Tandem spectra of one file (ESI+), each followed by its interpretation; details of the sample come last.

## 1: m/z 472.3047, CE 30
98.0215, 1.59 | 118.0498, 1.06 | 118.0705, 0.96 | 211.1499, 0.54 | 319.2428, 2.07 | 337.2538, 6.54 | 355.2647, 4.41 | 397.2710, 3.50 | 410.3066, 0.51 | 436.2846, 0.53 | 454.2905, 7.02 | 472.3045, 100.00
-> Composition C26H43NNaO5+; not identified further. Retention time: 326 s.
Peak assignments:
98.0215: C2H5NNaO2+
118.0498: C4H8NO3+
319.2428: C24H31+
337.2538: C24H33O+
355.2647: C24H35O2+
472.3045: C26H43NNaO5+ (precursor)

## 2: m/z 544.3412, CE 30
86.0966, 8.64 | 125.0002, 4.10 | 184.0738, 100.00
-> A weak lead: LPC 20:4, C28H50NO7P, [M+H]+. Retention time: 327 s.
Peak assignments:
86.0966: C5H12N+
125.0002: C2H6O4P+
184.0738: C5H15NO4P+

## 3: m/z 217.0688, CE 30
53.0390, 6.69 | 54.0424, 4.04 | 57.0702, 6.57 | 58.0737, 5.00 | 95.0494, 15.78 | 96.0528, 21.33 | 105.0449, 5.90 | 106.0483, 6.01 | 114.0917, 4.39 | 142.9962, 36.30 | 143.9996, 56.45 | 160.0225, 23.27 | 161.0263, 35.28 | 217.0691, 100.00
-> Tentative composition C7H14NaO6+. The call may need more than this one scan. Retention time: 327 s.

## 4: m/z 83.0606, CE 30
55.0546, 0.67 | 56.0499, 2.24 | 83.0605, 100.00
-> C4H7N2+; most likely C4H6N2 as [M+H]+. No structure assigned. A better scan would help confirm this. Retention time: 328 s.
Ranked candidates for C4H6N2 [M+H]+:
Fomepizole, Cc1cn[nH]c1 (0.31)
4-methylimidazole, Cc1cnc[nH]1 (0.05)
N-methylpyrazole, Cn1cccn1 (0.03)
5-methyl-1H-pyrazole, Cc1ccn[nH]1 (0.03)
1-Methylimidazole, Cn1ccnc1 (0.03)
other (0.55)
Peak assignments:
56.0499: C3H6N+ (loss of HCN)
83.0605: C4H7N2+ (precursor)

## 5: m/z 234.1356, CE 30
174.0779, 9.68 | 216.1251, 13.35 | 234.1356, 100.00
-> C11H16N5O+; most likely C11H15N5O as [M+H]+. No structure assigned. Retention time: 330 s.
Peak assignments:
174.0779: C8H8N5+ (loss of C3H8O)
216.1251: C11H14N5+ (loss of H2O)
234.1356: C11H16N5O+ (precursor)

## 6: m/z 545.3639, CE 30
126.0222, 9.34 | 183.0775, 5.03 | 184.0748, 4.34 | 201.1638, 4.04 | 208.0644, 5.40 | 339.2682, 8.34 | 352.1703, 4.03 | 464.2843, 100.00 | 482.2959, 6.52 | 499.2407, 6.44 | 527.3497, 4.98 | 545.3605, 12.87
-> Tentatively CCOC1CCC2(C)C(C1)CC(O)C1C2CCC2(C)C(C(C)CCC(=O)NCCS(=O)(=O)O)CCC12 or a related isomer (C28H49NO6S, [M+NH4]+). Retention time: 331 s.
Ranked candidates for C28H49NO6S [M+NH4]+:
CCOC1CCC2(C)C(C1)CC(O)C1C2CCC2(C)C(C(C)CCC(=O)NCCS(=O)(=O)O)CCC12 (0.38)
CCOC1CC2CC(O)CCC2(C)C2CCC3(C)C(C(C)CCC(=O)NCCS(=O)(=O)O)CCC3C12 (0.25)
COC1CCC2(C)C(C1)CC(OC)C1C2CCC2(C)C(C(C)CCC(=O)NCCS(=O)(=O)O)CCC12 (0.08)
other (0.29)
Peak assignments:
126.0222: C2H8NO3S+
183.0775: C8H11N2O3+
201.1638: C15H21+
208.0644: C7H14NO4S+
464.2843: C26H42NO4S+ (loss of C2H11NO2)
482.2959: C26H44NO5S+ (loss of C2H9NO)
545.3605: C28H53N2O6S+ (precursor)

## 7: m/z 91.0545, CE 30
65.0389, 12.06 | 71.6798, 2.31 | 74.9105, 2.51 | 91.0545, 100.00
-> Composition C7H7+; not identified further. A better scan would help confirm this. Retention time: 332 s.
Peak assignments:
65.0389: C5H5+ (loss of C2H2)
91.0545: C7H7+ (precursor)

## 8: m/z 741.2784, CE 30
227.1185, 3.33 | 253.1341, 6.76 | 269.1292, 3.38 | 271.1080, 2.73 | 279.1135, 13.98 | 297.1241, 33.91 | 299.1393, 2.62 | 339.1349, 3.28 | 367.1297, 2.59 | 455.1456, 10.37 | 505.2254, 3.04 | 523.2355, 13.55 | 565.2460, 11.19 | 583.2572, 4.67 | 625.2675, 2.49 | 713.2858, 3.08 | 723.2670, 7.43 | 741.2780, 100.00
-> Candidate ion formulas, none certain: C39H41N4O11+, score 0.56. Top candidate: [M+H]+ of C39H40N4O11. Assuming C39H41N4O11+: peaks explained: 723.2670 C39H39N4O10+, 583.2572 C33H35N4O6+, 505.2254 C31H29N4O3+, 455.1456 C23H23N2O8+, 367.1297 C20H19N2O5+, 339.1349 C19H19N2O4+, 299.1393 C17H19N2O3+, 297.1241 C17H17N2O3+, 279.1135 C17H15N2O2+, 271.1080 C15H15N2O3+, 269.1292 C16H17N2O2+, 253.1341 C16H17N2O+, 227.1185 C14H15N2O+. Mass differences fit H2O to 723.2670, C6H8O6 to 565.2460. Retention time: 334 s.

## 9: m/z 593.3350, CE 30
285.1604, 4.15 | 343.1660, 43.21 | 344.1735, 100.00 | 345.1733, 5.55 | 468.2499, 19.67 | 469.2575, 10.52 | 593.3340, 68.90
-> C33H45N4O6+; most likely C33H44N4O6 as [M+H]+. No structure assigned. Likely class: Tetrapyrroles and derivatives. Retention time: 335 s.
Ranked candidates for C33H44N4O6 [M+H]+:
CCC1=C(C)C(Cc2[nH]c(C=C3N=C(CC4NC(=O)C(C)C4CC)C(C)=C3CCC(=O)O)c(CCC(=O)O)c2C)NC1=O (in silico) (0.16)
other (0.84)
Peak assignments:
285.1604: C17H21N2O2+
343.1660: C19H23N2O4+
344.1735: C19H24N2O4+•
468.2499: C26H34N3O5+
469.2575: C26H35N3O5+•
593.3340: C33H45N4O6+ (precursor)

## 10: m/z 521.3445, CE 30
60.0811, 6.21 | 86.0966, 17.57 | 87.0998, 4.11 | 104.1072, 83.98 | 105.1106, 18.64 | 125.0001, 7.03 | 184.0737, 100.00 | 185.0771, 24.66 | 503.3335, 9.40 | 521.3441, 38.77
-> Likely the lipid LPC 18:2 (C26H50NO7P, [M+H]+). What was isolated is the M+1 isotope of that ion. Retention time: 336 s.

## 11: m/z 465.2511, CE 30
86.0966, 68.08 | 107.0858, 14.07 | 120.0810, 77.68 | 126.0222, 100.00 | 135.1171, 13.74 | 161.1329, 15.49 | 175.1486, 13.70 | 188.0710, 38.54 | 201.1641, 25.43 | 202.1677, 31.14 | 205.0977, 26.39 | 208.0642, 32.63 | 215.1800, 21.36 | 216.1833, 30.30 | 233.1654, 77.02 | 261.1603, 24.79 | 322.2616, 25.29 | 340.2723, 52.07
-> Tentatively CCC(C)C(N)C(=O)NC(Cc1ccccc1)C(=O)NC(Cc1c[nH]c2ccccc12)C(=O)O or a related isomer (C26H32N4O4, [M+H]+). The spectrum may be mixed. Retention time: 336 s.
Peak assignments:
86.0966: C5H12N+
107.0858: C8H11+
120.0810: C8H10N+
135.1171: C10H15+
161.1329: C12H17+
175.1486: C13H19+
188.0710: C11H10NO2+
201.1641: C15H21+
205.0977: C11H13N2O2+
208.0642: C13H8N2O+•
215.1800: C16H23+
233.1654: C14H21N2O+
261.1603: C15H21N2O2+

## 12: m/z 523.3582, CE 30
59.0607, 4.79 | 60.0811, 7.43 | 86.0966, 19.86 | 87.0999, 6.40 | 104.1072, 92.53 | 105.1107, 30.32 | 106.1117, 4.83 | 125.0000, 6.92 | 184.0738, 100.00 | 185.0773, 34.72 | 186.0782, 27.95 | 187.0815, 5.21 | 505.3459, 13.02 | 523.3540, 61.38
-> Composition C26H53NO7P+; not identified further. What was isolated is the M+1 isotope of that ion. Retention time: 337 s.

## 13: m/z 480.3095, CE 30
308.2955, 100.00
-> [M+H]+ of LPE 18:1, C23H46NO7P. A better scan would help confirm this. Retention time: 338 s.
Peak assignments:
308.2955: C20H38NO+

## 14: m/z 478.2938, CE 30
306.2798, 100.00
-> C23H45NO7P+; most likely C23H44NO7P as [M+H]+. No structure assigned. Retention time: 340 s.
Ranked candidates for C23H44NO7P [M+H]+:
GP-NAE 18:2, CCCCCC=CCC=CCCCCCCCC(=O)NCCOP(=O)(O)OCC(O)CO (0.22)
other (0.78)
Peak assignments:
306.2798: C20H36NO+

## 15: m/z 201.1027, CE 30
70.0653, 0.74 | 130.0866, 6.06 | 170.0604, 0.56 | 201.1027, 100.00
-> Composition C12H13N2O+; not identified further. Another ion of the same compound would help confirm this. Retention time: 341 s.

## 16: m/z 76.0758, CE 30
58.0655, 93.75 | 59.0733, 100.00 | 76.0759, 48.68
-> Trimethylamine N-oxide, C[N+](C)(C)[O-]; C3H9NO, [M+H]+. No standard was run. Retention time: 341 s.
Ranked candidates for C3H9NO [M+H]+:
Trimethylamine N-oxide, C[N+](C)(C)[O-] (0.90)
other (0.10)
Peak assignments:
58.0655: C3H8N+ (loss of H2O)
76.0759: C3H10NO+ (precursor)

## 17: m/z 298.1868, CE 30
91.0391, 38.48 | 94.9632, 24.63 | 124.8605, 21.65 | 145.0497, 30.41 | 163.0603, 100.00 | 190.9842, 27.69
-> Tentative composition C12H28NO7+. Retention time: 343 s.
Peak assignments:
91.0391: C3H7O3+
145.0497: C6H9O4+
163.0603: C6H11O5+

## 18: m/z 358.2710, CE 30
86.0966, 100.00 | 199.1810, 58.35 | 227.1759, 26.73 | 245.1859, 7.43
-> C18H36N3O4+; most likely C18H35N3O4 as [M+H]+. No structure assigned. Retention time: 344 s.
Ranked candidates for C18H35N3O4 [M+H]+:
Leu-leu-leu, CC(C)CC(N)C(=O)NC(CC(C)C)C(=O)NC(CC(C)C)C(=O)O (0.15)
Ile-Ile-Ile, CCC(C)C(N)C(=O)NC(C(=O)NC(C(=O)O)C(C)CC)C(C)CC (0.04)
other (0.81)
Peak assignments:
86.0966: C5H12N+
199.1810: C11H23N2O+
227.1759: C12H23N2O2+
245.1859: C12H25N2O3+

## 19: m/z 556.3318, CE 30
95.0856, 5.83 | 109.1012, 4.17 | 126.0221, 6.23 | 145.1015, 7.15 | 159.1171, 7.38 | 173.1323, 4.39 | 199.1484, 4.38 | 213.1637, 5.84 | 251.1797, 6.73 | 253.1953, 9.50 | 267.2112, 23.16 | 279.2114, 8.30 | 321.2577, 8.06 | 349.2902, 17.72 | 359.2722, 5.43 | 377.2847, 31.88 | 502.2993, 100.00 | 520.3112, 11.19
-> C29H50NO7S+; most likely C29H49NO7S as [M+H]+. No structure assigned. Likely class: Steroids and steroid derivatives. Retention time: 344 s.
Peak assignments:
95.0856: C7H11+
109.1012: C8H13+
126.0221: C2H8NO3S+
145.1015: C11H13+
159.1171: C12H15+
173.1323: C13H17+
199.1484: C15H19+
213.1637: C16H21+
251.1797: C19H23+
253.1953: C19H25+
267.2112: C20H27+
279.2114: C21H27+
349.2902: C26H37+
377.2847: C27H37O+
502.2993: C29H44NO4S+ (loss of 3 H2O)
520.3112: C29H46NO5S+ (loss of 2 H2O)

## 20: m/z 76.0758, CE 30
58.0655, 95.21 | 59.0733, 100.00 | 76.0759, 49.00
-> Trimethylamine N-oxide, C[N+](C)(C)[O-]; C3H9NO, [M+H]+. No standard was run. Likely class: Organonitrogen compounds. Retention time: 345 s.
Ranked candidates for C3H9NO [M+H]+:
Trimethylamine N-oxide, C[N+](C)(C)[O-] (0.90)
other (0.10)
Peak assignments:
58.0655: C3H8N+ (loss of H2O)
76.0759: C3H10NO+ (precursor)

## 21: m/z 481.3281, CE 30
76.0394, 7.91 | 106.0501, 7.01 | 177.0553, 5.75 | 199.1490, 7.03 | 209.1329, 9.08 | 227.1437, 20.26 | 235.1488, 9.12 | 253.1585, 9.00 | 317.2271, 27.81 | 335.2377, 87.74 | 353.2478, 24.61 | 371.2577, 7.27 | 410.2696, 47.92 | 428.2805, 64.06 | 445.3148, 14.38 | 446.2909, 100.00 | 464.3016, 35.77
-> [M+NH4]+ of C26H41NO6; best candidate, uncertain: 7-oxo-glycodeoxycholate, CC(CCC(=O)NCC(=O)O)C1CCC2C3C(=O)CC4CC(O)CCC4(C)C3CC(O)C12C. Likely class: Steroids and steroid derivatives. Retention time: 347 s.
Ranked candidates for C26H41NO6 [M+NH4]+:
7-oxo-glycodeoxycholate, CC(CCC(=O)NCC(=O)O)C1CCC2C3C(=O)CC4CC(O)CCC4(C)C3CC(O)C12C (0.60)
other (0.40)
Peak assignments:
76.0394: C2H6NO2+
106.0501: C3H8NO3+
177.0553: C10H9O3+
199.1490: C15H19+
209.1329: C16H17+
227.1437: C16H19O+
235.1488: C18H19+
253.1585: C18H21O+
317.2271: C24H29+
335.2377: C24H31O+
353.2478: C24H33O2+
410.2696: C26H36NO3+ (loss of H9NO3)
428.2805: C26H38NO4+ (loss of 2 H2O + NH3)
446.2909: C26H40NO5+ (loss of H2O + NH3)
464.3016: C26H42NO6+ (loss of NH3)

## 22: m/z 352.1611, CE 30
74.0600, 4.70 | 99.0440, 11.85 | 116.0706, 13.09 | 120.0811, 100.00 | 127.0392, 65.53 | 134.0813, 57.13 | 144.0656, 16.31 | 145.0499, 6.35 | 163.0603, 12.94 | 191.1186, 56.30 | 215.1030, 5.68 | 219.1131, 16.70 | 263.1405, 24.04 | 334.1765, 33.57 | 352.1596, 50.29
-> Composition C14H26NO9+; not identified further. A better scan would help confirm this. Retention time: 347 s.
Peak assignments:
74.0600: C3H8NO+
99.0440: C5H7O2+
116.0706: C5H10NO2+
120.0811: C8H10N+
127.0392: C6H7O3+
134.0813: C5H12NO3+
144.0656: C6H10NO3+
145.0499: C6H9O4+
163.0603: C6H11O5+
352.1596: C14H26NO9+ (precursor)

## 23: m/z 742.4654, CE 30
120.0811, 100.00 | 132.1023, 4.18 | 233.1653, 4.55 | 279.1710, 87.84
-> Candidate ion formulas, none certain: C41H64N3O9+, score 0.43. By mass alone: 120.0811 C8H10N+. Retention time: 348 s.

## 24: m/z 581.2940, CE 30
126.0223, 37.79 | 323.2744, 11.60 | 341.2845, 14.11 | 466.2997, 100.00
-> Composition C26H49N2O8S2+; not identified further. Retention time: 349 s.

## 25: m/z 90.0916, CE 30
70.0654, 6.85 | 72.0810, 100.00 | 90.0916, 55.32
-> Likely Dimethylethanolamine, CN(C)CCO (C4H11NO, [M+H]+). Retention time: 349 s.
Ranked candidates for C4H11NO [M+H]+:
Dimethylethanolamine, CN(C)CCO (0.77)
other (0.23)
Peak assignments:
72.0810: C4H10N+ (loss of H2O)
90.0916: C4H12NO+ (precursor)

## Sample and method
Organism: Homo sapiens
MS platform: Thermo Q Exactive Plus Orbitrap
Time: time point 11
Method: HILIC, positive mode
Material: jejunum lumen supernatant
Sample: factor: Time point 11
Project: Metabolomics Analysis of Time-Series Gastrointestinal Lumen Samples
